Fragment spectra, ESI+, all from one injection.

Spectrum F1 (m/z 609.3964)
(268.159, 9%) [C8H22N5O5+]  (231.160, 5%)  (230.161, 8%) [C9H20N5O2+]  (230.117, 6%) [C14H16NO2+]  (229.154, 100%) [C11H21N2O3+]  (211.133, 13%) [C12H19O3+]  (183.144, 21%)  (143.120, 5%)
Interpretation: Ion C30H53N6O7+, likely [M+H]+ of C30H52N6O7; structure open. A better scan would help confirm this. Estimated probability 0.80. RT 218 s.
Possible structures for C30H52N6O7 [M+H]+ (probability): CCC(C)C(N)C(=O)NC(CC(C)C)C(=O)N1CCCC1C(=O)NC(C(=O)N1CCCC1C(=O)NC(C)C(=O)O)C(C)C 0.13; not listed 0.87

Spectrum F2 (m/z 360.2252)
(272.150, 13%)  (271.143, 100%) [C16H19N2O2+ (C4H11NO lost)]  (228.106, 8%)  (216.077, 6%) [C11H10N3O2+]  (215.082, 54%) [C12H11N2O2+]  (172.038, 12%) [C10H6NO2+]  (172.005, 4%)  (163.070, 4%)  (144.056, 5%) [C8H6N3+]
Interpretation: Best ion formula, uncertain: C20H30N3O3+. Estimated probability 0.71. RT 259 s.
Possible structures for C20H29N3O3 [M+H]+ (probability): CCCCOc1cc(C(=O)NCC[N+]([O-])(CC)CC)c2ccccc2n1 0.10; not listed 0.90

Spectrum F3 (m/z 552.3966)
(506.334, 4%)  (495.246, 4%)  (381.120, 5%)  (372.174, 5%)  (369.333, 6%) [C23H45O3+]  (367.305, 5%)  (313.263, 6%)  (258.097, 4%)  (207.993, 5%)  (185.079, 10%)  (184.074, 100%)  (173.027, 5%)  (165.018, 5%) [C8H5O4+]  (125.000, 8%) [C2H6O4P+]  (104.103, 14%)
Interpretation: Ion C28H59NO7P+, likely [M+H]+ of C28H58NO7P; structure open. Likely class: Glycerophospholipids. Estimated probability 0.91. RT 419 s.

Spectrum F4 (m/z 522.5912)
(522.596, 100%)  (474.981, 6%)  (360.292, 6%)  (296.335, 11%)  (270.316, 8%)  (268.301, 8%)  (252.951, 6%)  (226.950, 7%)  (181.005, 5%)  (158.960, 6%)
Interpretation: Best ion formula, uncertain: C36H76N+. A better scan would help confirm this. RT 666 s.

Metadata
Source given for the study: animalia
MS platform: maXis
Preparation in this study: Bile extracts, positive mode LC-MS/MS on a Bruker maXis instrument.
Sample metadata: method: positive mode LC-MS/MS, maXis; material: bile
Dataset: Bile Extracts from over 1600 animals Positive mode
